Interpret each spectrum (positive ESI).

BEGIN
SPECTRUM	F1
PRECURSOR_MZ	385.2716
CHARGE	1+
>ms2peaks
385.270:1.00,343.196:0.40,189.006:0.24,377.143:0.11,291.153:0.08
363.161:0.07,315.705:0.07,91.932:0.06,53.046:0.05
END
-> Best ion formula, uncertain: C23H38NaO3+. Another ion of the same compound would help confirm this. tR 7.8 min.

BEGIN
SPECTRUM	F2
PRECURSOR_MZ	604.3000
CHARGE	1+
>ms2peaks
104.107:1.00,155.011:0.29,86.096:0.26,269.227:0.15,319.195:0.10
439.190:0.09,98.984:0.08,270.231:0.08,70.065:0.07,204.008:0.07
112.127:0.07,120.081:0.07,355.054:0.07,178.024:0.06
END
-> Fragments with one fitting formula: 120.081 C8H10N+, 104.107 C5H14NO+, 86.096 C5H12N+, 70.065 C4H8N+. Possible markers: 104.107 (choline), 86.096 (leucine or isoleucine immonium). Ranked ion formulas (unconfirmed): C32H43N3NaO7+ (88% of fragment height). tR 5.9 min.

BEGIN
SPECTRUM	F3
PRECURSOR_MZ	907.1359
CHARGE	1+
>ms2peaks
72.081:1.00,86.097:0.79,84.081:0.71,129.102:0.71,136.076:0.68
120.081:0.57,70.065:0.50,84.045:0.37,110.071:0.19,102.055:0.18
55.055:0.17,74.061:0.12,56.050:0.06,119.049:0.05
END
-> Fragments with one fitting formula: 136.076 C8H10NO+, 129.102 C6H13N2O+, 120.081 C8H10N+, 110.071 C5H8N3+, 102.055 C4H8NO2+, 86.097 C5H12N+, 84.081 C5H10N+, 84.045 C4H6NO+, 74.061 C3H8NO+, 72.081 C4H10N+, 70.065 C4H8N+, 56.050 C3H6N+, 55.055 C4H7+. Possible markers: 136.076 (tyrosine immonium), 120.081 (phenylalanine immonium), 110.071 (histidine immonium). tR 4.5 min.

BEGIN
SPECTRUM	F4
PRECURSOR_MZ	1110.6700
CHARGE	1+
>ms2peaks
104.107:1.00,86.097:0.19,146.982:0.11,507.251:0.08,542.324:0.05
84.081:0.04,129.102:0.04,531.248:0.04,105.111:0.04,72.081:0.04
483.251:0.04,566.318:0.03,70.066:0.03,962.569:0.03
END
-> Fragments with one fitting formula: 104.107 C5H14NO+, 86.097 C5H12N+. Possible markers: 104.107 (choline), 86.097 (leucine or isoleucine immonium). tR 6.0 min.

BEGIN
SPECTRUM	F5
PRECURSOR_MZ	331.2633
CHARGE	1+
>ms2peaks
331.264:1.00 precursor,119.086:0.36 C9H11+,105.070:0.34 C8H9+,91.054:0.32 C7H7+,131.086:0.28 C10H11+
81.070:0.22 C6H9+,133.101:0.21 C10H13+,145.101:0.18 C11H13+,67.055:0.16 C5H7+,95.086:0.16 C7H11+
211.148:0.13,83.086:0.08 C6H11+,55.055:0.08 C4H7+,175.148:0.08 C13H19+
END
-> C22H35O2+; most likely C22H34O2 as [M+H]+. No structure assigned. Class: Fatty Acyls. tR 6.9 min.

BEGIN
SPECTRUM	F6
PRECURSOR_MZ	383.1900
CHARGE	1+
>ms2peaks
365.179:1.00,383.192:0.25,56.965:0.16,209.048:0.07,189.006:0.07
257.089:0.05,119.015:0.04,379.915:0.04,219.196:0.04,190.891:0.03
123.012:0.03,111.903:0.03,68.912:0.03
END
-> Losses from the precursor: H2O to 365.179. tR 6.4 min.

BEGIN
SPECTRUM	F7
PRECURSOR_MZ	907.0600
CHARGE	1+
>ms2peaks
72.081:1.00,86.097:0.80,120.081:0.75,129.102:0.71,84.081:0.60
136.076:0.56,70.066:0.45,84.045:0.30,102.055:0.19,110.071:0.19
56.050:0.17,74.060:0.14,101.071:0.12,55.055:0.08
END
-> Fragments with one fitting formula: 136.076 C8H10NO+, 129.102 C6H13N2O+, 120.081 C8H10N+, 110.071 C5H8N3+, 102.055 C4H8NO2+, 101.071 C4H9N2O+, 86.097 C5H12N+, 84.081 C5H10N+, 84.045 C4H6NO+, 74.060 C3H8NO+, 72.081 C4H10N+, 70.066 C4H8N+, 56.050 C3H6N+, 55.055 C4H7+. Possible markers: 136.076 (tyrosine immonium), 120.081 (phenylalanine immonium), 110.071 (histidine immonium). tR 4.4 min.

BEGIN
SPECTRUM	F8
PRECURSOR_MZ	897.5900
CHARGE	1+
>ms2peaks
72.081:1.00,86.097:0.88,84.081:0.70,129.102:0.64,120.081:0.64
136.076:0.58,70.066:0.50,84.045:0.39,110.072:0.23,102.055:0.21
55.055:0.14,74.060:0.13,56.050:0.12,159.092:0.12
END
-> Fragments with one fitting formula: 159.092 C10H11N2+, 136.076 C8H10NO+, 129.102 C6H13N2O+, 120.081 C8H10N+, 110.072 C5H8N3+, 102.055 C4H8NO2+, 86.097 C5H12N+, 84.081 C5H10N+, 84.045 C4H6NO+, 74.060 C3H8NO+, 72.081 C4H10N+, 70.066 C4H8N+, 56.050 C3H6N+, 55.055 C4H7+. Possible markers: 136.076 (tyrosine immonium), 120.081 (phenylalanine immonium), 110.072 (histidine immonium). tR 4.6 min.

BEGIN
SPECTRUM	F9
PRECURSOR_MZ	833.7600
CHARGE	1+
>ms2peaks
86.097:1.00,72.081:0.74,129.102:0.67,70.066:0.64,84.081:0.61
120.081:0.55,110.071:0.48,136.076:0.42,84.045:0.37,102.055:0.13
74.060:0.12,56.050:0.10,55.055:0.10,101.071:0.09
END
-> Fragments with one fitting formula: 136.076 C8H10NO+, 129.102 C6H13N2O+, 120.081 C8H10N+, 110.071 C5H8N3+, 102.055 C4H8NO2+, 101.071 C4H9N2O+, 86.097 C5H12N+, 84.081 C5H10N+, 84.045 C4H6NO+, 74.060 C3H8NO+, 72.081 C4H10N+, 70.066 C4H8N+, 56.050 C3H6N+, 55.055 C4H7+. Possible markers: 136.076 (tyrosine immonium), 120.081 (phenylalanine immonium), 110.071 (histidine immonium). tR 4.7 min.

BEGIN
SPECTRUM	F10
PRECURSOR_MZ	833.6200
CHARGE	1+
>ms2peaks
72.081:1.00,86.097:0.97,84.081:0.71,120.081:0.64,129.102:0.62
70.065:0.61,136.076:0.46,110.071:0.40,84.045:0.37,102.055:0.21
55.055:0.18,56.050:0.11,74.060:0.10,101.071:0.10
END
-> Fragments with one fitting formula: 136.076 C8H10NO+, 129.102 C6H13N2O+, 120.081 C8H10N+, 110.071 C5H8N3+, 102.055 C4H8NO2+, 101.071 C4H9N2O+, 86.097 C5H12N+, 84.081 C5H10N+, 84.045 C4H6NO+, 74.060 C3H8NO+, 72.081 C4H10N+, 70.065 C4H8N+, 56.050 C3H6N+, 55.055 C4H7+. Possible markers: 136.076 (tyrosine immonium), 120.081 (phenylalanine immonium), 110.071 (histidine immonium). tR 4.6 min.

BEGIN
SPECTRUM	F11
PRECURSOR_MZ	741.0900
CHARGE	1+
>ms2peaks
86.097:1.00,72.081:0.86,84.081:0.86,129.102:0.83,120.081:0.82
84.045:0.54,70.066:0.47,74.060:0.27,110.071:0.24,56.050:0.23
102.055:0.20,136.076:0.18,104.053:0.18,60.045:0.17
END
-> Fragments with one fitting formula: 136.076 C8H10NO+, 129.102 C6H13N2O+, 120.081 C8H10N+, 110.071 C5H8N3+, 102.055 C4H8NO2+, 86.097 C5H12N+, 84.081 C5H10N+, 84.045 C4H6NO+, 74.060 C3H8NO+, 72.081 C4H10N+, 70.066 C4H8N+, 60.045 C2H6NO+, 56.050 C3H6N+. Possible markers: 136.076 (tyrosine immonium), 120.081 (phenylalanine immonium), 110.071 (histidine immonium). tR 4.4 min.

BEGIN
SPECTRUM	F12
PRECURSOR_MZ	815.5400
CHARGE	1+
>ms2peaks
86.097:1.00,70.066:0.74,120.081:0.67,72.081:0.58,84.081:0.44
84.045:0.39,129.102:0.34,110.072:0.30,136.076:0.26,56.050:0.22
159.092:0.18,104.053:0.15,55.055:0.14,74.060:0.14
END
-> Fragments with one fitting formula: 159.092 C10H11N2+, 136.076 C8H10NO+, 129.102 C6H13N2O+, 120.081 C8H10N+, 110.072 C5H8N3+, 86.097 C5H12N+, 84.081 C5H10N+, 84.045 C4H6NO+, 74.060 C3H8NO+, 72.081 C4H10N+, 70.066 C4H8N+, 56.050 C3H6N+, 55.055 C4H7+. Possible markers: 159.092 (tryptophan immonium), 136.076 (tyrosine immonium), 120.081 (phenylalanine immonium). tR 5.8 min.

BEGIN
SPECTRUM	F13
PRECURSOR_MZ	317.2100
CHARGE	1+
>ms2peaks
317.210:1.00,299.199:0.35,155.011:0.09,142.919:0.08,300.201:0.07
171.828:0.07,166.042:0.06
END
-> Best ion formula, uncertain: C18H30NaO3+. A better scan would help confirm this. tR 5.9 min.

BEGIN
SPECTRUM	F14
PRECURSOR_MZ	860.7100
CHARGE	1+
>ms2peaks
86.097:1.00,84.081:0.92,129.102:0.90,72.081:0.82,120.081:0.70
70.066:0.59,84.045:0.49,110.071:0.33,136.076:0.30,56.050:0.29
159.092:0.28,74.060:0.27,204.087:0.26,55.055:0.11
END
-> Fragments with one fitting formula: 159.092 C10H11N2+, 136.076 C8H10NO+, 129.102 C6H13N2O+, 120.081 C8H10N+, 110.071 C5H8N3+, 86.097 C5H12N+, 84.081 C5H10N+, 84.045 C4H6NO+, 74.060 C3H8NO+, 72.081 C4H10N+, 70.066 C4H8N+, 56.050 C3H6N+, 55.055 C4H7+. Possible markers: 159.092 (tryptophan immonium), 136.076 (tyrosine immonium), 120.081 (phenylalanine immonium). tR 5.6 min.

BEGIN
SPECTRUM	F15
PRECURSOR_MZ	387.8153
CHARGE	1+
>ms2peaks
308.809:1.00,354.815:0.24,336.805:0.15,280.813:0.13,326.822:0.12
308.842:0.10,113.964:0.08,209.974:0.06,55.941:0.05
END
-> Reads as inorganic or metal-containing ion. tR 11.9 min.

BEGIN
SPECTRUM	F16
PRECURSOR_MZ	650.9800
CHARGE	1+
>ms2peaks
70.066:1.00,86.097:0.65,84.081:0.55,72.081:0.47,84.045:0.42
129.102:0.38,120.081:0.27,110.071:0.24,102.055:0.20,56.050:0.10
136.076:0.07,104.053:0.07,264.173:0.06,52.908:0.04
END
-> Fragments with one fitting formula: 136.076 C8H10NO+, 129.102 C6H13N2O+, 120.081 C8H10N+, 110.071 C5H8N3+, 102.055 C4H8NO2+, 86.097 C5H12N+, 84.081 C5H10N+, 84.045 C4H6NO+, 72.081 C4H10N+, 70.066 C4H8N+, 56.050 C3H6N+. Possible markers: 120.081 (phenylalanine immonium), 110.071 (histidine immonium), 86.097 (leucine or isoleucine immonium). tR 5.2 min.

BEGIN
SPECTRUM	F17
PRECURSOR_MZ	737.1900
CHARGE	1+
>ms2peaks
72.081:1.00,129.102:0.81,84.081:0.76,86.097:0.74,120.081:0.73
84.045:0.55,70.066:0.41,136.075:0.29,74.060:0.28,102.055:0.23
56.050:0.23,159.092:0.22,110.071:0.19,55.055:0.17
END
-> Fragments with one fitting formula: 159.092 C10H11N2+, 129.102 C6H13N2O+, 120.081 C8H10N+, 110.071 C5H8N3+, 102.055 C4H8NO2+, 86.097 C5H12N+, 84.081 C5H10N+, 84.045 C4H6NO+, 74.060 C3H8NO+, 72.081 C4H10N+, 70.066 C4H8N+, 56.050 C3H6N+, 55.055 C4H7+. Possible markers: 159.092 (tryptophan immonium), 120.081 (phenylalanine immonium), 110.071 (histidine immonium). tR 4.5 min.

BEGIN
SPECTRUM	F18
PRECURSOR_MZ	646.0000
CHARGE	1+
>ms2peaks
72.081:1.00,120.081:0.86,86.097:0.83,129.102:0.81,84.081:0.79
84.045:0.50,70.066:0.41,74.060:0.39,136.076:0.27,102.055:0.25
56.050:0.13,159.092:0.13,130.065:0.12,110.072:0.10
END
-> Fragments with one fitting formula: 159.092 C10H11N2+, 136.076 C8H10NO+, 130.065 C9H8N+, 129.102 C6H13N2O+, 120.081 C8H10N+, 102.055 C4H8NO2+, 86.097 C5H12N+, 84.081 C5H10N+, 84.045 C4H6NO+, 74.060 C3H8NO+, 72.081 C4H10N+, 70.066 C4H8N+, 56.050 C3H6N+. Possible markers: 136.076 (tyrosine immonium), 120.081 (phenylalanine immonium), 86.097 (leucine or isoleucine immonium). tR 4.3 min.

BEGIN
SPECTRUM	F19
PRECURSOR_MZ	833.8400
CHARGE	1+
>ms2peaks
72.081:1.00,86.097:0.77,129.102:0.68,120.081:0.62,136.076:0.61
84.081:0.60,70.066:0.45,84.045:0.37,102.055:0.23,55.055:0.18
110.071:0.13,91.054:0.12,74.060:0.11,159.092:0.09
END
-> Fragments with one fitting formula: 159.092 C10H11N2+, 136.076 C8H10NO+, 129.102 C6H13N2O+, 120.081 C8H10N+, 110.071 C5H8N3+, 102.055 C4H8NO2+, 91.054 C7H7+, 86.097 C5H12N+, 84.081 C5H10N+, 84.045 C4H6NO+, 74.060 C3H8NO+, 72.081 C4H10N+, 70.066 C4H8N+, 55.055 C4H7+. Possible markers: 136.076 (tyrosine immonium), 120.081 (phenylalanine immonium), 86.097 (leucine or isoleucine immonium). tR 4.5 min.

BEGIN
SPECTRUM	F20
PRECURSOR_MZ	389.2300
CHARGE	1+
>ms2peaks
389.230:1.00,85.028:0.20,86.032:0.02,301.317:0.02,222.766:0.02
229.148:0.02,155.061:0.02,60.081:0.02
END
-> Fragments with one fitting formula: 85.028 C4H5O2+, 60.081 C3H10N+. Possible markers: 85.028 (the acylcarnitine marker). tR 5.2 min.

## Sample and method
Sample origin: Mus musculus
MS platform: Q Exactive
Extract: methanol-water (1:1)
Method: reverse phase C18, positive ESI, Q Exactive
Project: ABX 3D Mouse Plates 1-16
Accession: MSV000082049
